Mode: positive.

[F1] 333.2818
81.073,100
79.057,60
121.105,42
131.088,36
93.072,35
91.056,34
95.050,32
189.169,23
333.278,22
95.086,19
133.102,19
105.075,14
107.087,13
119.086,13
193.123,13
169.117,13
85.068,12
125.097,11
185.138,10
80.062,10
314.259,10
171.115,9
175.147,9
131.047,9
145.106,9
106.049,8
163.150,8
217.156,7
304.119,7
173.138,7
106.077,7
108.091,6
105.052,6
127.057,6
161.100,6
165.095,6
Best ion formula, uncertain: C22H37O2+. A better scan would help confirm this. Some main peaks are unassigned, so the spectrum may be mixed. Retention time: 4.3 min.

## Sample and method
Species: Mus musculus
Acquired on: maXis
Study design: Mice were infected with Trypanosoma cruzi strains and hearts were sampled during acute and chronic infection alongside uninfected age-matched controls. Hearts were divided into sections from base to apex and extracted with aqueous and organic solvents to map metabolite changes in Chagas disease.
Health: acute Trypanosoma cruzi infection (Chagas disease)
Material: heart tissue
Dataset: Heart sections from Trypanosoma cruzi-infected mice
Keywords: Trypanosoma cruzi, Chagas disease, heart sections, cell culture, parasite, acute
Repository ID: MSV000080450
